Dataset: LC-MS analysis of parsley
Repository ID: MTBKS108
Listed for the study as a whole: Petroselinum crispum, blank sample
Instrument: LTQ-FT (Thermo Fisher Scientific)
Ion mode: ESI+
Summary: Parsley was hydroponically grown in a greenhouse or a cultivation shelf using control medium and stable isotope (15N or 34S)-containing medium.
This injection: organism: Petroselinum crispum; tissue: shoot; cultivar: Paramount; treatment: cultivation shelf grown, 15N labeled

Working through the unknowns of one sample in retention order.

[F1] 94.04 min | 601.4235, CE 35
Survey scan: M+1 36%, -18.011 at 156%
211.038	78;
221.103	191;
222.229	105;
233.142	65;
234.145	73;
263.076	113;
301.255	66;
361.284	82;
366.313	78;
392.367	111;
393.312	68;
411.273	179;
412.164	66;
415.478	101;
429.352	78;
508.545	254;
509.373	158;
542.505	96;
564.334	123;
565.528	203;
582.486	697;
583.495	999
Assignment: Ion formula probably C40H57O4+. A better scan would help confirm this. Much of the strong signal is not assigned to this ion.

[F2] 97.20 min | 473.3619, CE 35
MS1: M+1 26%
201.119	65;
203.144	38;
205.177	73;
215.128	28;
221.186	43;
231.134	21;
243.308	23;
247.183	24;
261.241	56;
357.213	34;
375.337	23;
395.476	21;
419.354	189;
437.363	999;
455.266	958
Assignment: Ion formula probably C30H49O4+.

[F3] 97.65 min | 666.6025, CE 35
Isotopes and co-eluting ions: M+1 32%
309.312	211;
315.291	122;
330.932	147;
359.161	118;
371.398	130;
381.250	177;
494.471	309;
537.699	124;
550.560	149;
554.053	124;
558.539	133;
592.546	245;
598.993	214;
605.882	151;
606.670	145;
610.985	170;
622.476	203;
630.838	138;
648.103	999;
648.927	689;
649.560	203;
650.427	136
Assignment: Ion formula probably C41H80NO5+. A better scan would help confirm this. Much of the strong signal is not assigned to this ion.

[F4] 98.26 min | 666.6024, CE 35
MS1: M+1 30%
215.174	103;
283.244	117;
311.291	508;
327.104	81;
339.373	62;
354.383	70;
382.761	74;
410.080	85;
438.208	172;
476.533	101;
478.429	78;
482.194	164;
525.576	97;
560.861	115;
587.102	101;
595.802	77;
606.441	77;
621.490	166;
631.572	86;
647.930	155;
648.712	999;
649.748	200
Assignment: Ion formula probably C41H80NO5+. Much of the strong signal is not assigned to this ion.

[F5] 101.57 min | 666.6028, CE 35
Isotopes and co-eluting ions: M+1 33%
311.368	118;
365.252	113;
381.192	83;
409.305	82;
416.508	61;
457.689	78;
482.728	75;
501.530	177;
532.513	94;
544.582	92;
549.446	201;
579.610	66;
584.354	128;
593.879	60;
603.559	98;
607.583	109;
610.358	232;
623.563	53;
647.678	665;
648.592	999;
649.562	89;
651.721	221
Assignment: A weak lead: Cer 41:2;O4, C41H79NO5, [M+H]+. Much of the strong signal is not assigned to this ion.

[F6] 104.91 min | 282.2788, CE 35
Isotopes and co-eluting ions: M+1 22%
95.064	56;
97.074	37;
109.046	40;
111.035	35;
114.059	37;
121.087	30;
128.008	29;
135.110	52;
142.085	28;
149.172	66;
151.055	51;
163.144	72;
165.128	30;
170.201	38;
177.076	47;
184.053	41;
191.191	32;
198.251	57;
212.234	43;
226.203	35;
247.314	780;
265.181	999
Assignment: Ion formula probably C18H36NO+. Much of the strong signal is not assigned to this ion.

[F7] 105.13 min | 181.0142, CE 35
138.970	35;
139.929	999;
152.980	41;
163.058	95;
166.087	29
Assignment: Likely inorganic or metal-containing ion.

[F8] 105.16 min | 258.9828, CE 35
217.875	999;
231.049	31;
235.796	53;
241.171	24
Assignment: Ion formula probably C7H8BrN4O2+. Much of the strong signal is not assigned to this ion.
